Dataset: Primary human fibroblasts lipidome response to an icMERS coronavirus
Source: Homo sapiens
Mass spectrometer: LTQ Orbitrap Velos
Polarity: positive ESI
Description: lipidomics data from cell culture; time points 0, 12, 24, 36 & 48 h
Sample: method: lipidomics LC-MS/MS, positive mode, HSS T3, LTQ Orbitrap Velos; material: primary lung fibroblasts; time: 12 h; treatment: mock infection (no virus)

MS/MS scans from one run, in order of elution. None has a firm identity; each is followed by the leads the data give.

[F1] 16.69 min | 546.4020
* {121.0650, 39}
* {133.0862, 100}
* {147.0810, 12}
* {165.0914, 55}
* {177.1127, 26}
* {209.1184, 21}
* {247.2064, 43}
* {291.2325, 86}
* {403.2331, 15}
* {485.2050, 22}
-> [M+NH4]+ of C29H52O8; a weak lead is CCCCCCCCCc1ccc(OCCOCCOCCOCCOCCOCCOCCO)cc1 or something close to it.
Structure candidates for C29H52O8 [M+NH4]+, most likely first: CCCCCCCCCc1ccc(OCCOCCOCCOCCOCCOCCOCCO)cc1 21% | CCCCCCC(C)(C)c1ccc(OCCOCCOCCOCCOCCOCCOCCO)cc1 17% | something else 62%
Assigned peaks: 121.0650 = C8H9O+ | 147.0810 = C10H11O+ | 165.0914 = C10H13O2+ | 209.1184 = C12H17O3+ | 247.2064 = C17H27O+ | 291.2325 = C19H31O2+ | 403.2331 = C20H35O8+ loss of C9H21N

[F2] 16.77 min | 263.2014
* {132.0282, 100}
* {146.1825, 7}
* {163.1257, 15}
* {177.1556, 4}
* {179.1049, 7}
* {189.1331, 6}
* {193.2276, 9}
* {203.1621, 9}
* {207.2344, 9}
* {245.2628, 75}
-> Composition C17H27O2+; not identified further. A better scan would help confirm this. Much of the strong signal is not assigned to this ion.

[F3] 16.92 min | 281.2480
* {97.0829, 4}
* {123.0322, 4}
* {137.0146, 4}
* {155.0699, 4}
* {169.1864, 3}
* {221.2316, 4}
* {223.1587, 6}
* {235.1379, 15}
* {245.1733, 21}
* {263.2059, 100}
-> Composition C18H33O2+; not identified further. A better scan would help confirm this. Much of the strong signal is not assigned to this ion.

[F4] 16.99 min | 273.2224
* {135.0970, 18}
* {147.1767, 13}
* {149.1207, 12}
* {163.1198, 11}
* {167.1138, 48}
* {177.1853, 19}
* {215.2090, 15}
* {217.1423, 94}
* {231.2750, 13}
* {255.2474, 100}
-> Composition C19H29O+; not identified further. A better scan would help confirm this. Much of the strong signal is not assigned to this ion.

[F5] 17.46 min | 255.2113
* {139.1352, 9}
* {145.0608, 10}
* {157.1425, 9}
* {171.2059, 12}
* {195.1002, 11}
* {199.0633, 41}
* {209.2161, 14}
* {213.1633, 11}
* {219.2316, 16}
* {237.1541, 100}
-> Composition C19H27+; not identified further. A better scan would help confirm this. Much of the strong signal is not assigned to this ion.

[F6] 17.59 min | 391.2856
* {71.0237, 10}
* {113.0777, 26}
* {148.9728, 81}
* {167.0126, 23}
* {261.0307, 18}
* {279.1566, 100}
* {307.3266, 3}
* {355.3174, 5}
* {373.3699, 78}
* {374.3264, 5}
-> Tentative composition C24H39O4+. Much of the strong signal is not assigned to this ion.

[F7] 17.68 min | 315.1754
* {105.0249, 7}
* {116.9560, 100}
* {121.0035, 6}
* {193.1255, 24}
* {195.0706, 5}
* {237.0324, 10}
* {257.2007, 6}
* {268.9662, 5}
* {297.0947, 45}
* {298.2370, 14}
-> Tentative composition C23H23O+. A better scan would help confirm this. Much of the strong signal is not assigned to this ion.

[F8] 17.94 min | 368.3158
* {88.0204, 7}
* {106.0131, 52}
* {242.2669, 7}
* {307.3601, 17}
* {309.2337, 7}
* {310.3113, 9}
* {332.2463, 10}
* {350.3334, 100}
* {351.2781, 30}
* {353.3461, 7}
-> Composition C22H42NO3+; not identified further. A better scan would help confirm this. Much of the strong signal is not assigned to this ion.

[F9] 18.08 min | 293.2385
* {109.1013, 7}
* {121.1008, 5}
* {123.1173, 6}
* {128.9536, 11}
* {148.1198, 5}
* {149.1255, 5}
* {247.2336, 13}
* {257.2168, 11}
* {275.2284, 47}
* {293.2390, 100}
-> Precursor loses H2O to 275.2284, 2 H2O to 257.2168, CH2O2 to 247.2336.

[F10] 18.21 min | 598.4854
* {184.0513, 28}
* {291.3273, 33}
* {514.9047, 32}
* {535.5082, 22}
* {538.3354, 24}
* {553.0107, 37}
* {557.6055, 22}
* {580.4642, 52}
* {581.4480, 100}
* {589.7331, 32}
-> Tentative composition C38H64NO4+. Much of the strong signal is not assigned to this ion.

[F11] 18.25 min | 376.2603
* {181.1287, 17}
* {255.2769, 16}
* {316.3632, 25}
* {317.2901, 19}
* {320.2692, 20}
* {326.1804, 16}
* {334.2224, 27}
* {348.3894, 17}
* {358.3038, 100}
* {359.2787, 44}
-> Tentative composition C21H34N3O3+. A better scan would help confirm this. Much of the strong signal is not assigned to this ion.

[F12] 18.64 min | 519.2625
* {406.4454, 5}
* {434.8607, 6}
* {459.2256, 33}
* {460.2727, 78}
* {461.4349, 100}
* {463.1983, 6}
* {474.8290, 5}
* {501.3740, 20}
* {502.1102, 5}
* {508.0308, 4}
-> Tentative composition C24H40N4NaO5S+. Another ion of the same compound would help confirm this.

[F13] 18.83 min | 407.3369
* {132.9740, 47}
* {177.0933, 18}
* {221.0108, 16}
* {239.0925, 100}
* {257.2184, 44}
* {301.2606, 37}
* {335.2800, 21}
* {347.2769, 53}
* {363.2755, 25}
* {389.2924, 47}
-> Composition C22H47O6+; not identified further. A better scan would help confirm this. Much of the strong signal is not assigned to this ion.

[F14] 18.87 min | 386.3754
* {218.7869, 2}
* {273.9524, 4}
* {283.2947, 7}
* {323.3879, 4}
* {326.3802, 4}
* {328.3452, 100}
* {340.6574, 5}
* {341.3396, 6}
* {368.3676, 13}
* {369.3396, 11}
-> Formula candidates: C22H48N3O2+ (32% of fragment height).

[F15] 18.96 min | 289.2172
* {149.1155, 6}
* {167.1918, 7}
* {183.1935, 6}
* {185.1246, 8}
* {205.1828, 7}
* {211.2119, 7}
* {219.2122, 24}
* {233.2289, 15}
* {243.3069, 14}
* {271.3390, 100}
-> Tentative composition C19H29O2+. A better scan would help confirm this. Much of the strong signal is not assigned to this ion.

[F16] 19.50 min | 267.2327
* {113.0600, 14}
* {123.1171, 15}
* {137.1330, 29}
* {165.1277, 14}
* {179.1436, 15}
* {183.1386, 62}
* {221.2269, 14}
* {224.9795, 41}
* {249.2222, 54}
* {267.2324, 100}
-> Ion C17H31O2+, likely [M+H]+ of C17H30O2; structure open.
Structure candidates for C17H30O2 [M+H]+, most likely first: 4-dodecyl-2-methyl-2H-furan-5-one, CCCCCCCCCCCCC1=CC(C)OC1=O 22% | Capensifuranone, CCCC(C)CC(C)CC(C)C1OC(=O)C(C)=C1C 7% | 2-heptyl-4-hexyl-2H-furan-5-one, CCCCCCCC1C=C(CCCCCC)C(=O)O1 6% | something else 65%
Assigned peaks: 113.0600 = C6H9O2+ loss of C11H22 | 123.1171 = C9H15+ loss of C8H16O2 | 137.1330 = C10H17+ loss of C7H14O2 | 165.1277 = C11H17O+ loss of C6H14O | 179.1436 = C12H19O+ loss of C5H12O | 183.1386 = C11H19O2+ loss of C6H12 | 221.2269 = C16H29+ loss of CH2O2 | 249.2222 = C17H29O+ loss of H2O | 267.2324 = precursor

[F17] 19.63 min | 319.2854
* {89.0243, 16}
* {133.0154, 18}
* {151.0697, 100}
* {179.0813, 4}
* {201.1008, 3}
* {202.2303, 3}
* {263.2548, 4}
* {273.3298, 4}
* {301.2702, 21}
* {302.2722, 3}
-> Tentative composition C18H39O4+. A better scan would help confirm this. Much of the strong signal is not assigned to this ion.

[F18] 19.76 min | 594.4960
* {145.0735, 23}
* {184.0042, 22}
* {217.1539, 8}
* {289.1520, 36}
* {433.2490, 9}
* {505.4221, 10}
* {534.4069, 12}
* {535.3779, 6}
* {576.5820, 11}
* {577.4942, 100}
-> Formula candidates: C32H68NO8+ (34% of fragment height).

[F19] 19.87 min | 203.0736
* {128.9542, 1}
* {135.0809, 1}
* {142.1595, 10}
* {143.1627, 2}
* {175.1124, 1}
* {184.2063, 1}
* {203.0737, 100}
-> No annotation.

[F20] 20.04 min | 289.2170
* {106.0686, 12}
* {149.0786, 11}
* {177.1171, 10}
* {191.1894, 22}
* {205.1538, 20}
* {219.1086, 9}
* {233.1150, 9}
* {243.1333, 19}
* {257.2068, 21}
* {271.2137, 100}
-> Composition C19H29O2+; not identified further. A better scan would help confirm this. Much of the strong signal is not assigned to this ion.

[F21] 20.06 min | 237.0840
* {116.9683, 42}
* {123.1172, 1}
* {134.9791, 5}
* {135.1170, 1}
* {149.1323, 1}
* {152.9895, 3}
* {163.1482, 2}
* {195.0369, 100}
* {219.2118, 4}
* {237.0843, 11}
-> Probably not a sample metabolite as such: calcium adduct ion, CaC8H21O3S+.

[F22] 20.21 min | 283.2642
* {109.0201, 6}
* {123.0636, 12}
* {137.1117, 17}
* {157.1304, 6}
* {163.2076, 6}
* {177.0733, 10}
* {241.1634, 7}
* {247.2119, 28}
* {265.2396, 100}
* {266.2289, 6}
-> Composition C18H35O2+; not identified further. A better scan would help confirm this. Much of the strong signal is not assigned to this ion.

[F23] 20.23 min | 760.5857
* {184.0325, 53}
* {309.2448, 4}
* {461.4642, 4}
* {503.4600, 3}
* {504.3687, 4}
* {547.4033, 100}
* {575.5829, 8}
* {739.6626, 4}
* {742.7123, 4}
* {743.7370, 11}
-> Likely the lipid PC 34:1 (C42H83NO8P, [M]+).

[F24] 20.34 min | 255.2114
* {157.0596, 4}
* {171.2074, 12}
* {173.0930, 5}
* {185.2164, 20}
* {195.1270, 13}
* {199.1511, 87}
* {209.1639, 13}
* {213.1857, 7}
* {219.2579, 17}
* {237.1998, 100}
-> Composition C19H27+; not identified further. A better scan would help confirm this. Much of the strong signal is not assigned to this ion.

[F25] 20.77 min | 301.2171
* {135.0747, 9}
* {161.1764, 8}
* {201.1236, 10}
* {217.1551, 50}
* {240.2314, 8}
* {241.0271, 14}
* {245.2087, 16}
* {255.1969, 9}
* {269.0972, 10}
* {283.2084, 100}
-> Composition C20H29O2+; not identified further. A better scan would help confirm this.

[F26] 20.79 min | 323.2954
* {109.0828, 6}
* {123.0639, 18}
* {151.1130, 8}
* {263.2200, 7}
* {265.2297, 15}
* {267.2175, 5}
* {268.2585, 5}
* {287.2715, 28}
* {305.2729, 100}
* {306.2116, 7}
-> Composition C21H39O2+; not identified further. A better scan would help confirm this. Much of the strong signal is not assigned to this ion.

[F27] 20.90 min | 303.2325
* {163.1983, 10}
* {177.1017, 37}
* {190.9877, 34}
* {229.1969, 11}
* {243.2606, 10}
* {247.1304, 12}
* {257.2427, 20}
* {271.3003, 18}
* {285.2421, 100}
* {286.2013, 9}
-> Composition C20H31O2+; not identified further. A better scan would help confirm this. Much of the strong signal is not assigned to this ion.

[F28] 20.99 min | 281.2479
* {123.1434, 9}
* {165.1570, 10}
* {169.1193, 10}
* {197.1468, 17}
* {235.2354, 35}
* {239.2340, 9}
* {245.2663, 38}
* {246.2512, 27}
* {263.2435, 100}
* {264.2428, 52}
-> Tentative composition C18H33O2+. Much of the strong signal is not assigned to this ion.

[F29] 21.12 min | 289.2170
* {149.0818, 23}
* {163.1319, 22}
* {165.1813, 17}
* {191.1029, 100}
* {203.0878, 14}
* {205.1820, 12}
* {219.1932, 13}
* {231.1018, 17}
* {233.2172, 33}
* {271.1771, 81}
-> Composition C19H29O2+; not identified further. A better scan would help confirm this. Much of the strong signal is not assigned to this ion.

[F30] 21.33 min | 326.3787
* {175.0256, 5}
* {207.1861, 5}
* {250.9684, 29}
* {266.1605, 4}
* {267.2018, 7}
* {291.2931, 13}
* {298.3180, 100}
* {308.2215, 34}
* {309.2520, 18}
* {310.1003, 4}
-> Tentative composition C22H48N+. Much of the strong signal is not assigned to this ion.
